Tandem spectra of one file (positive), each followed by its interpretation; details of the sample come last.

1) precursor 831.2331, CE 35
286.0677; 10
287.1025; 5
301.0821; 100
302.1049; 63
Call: Tentative composition C39H43O20+. A better scan would help confirm this. Much of the strong signal is not assigned to this ion. Elutes at 2288 s.

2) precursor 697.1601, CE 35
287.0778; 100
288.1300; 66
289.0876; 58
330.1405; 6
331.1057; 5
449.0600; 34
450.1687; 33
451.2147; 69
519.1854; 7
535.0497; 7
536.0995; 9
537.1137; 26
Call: Composition C30H33O19+; not identified further. A better scan would help confirm this. Elutes at 2291 s.

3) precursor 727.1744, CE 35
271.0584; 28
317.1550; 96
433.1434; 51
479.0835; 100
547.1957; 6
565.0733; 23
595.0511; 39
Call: Candidate ion formulas, none certain: C41H31N2O9S+ (score 0.27, explains 98%). Elutes at 2297 s.

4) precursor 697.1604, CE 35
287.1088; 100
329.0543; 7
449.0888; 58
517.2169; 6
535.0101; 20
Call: Composition C30H33O19+; not identified further. A better scan would help confirm this. Elutes at 2300 s.

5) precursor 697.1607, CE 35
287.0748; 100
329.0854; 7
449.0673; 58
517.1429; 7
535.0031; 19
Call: Composition C30H33O19+; not identified further. A better scan would help confirm this. Elutes at 2302 s.

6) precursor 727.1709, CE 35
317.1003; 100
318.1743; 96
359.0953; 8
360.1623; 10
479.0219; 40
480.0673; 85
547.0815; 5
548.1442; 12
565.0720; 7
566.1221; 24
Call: Candidate ion formulas, none certain: C25H36N4O19P+ (score 0.09, explains 97%). Elutes at 2304 s.

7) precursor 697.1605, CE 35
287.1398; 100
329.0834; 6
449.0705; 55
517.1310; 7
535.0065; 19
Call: Composition C30H33O19+; not identified further. A better scan would help confirm this. Much of the strong signal is not assigned to this ion. Elutes at 2305 s.

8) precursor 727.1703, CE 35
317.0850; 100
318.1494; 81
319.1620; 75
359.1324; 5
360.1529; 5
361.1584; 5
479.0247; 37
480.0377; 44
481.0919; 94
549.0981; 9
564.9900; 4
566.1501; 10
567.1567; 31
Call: Candidate ion formulas, none certain: C25H36N4O19P+ (score 0.19, explains 94%). Elutes at 2307 s.

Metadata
Listed for the study as a whole: Petroselinum crispum, blank sample
Mass spectrometer: LTQ-FT (Thermo Fisher Scientific)
Run details: treatment: greenhouse grown, 34S labeled; organism: Petroselinum crispum; cultivar: Paramount; tissue: shoot
Dataset: LC-MS analysis of parsley
Repository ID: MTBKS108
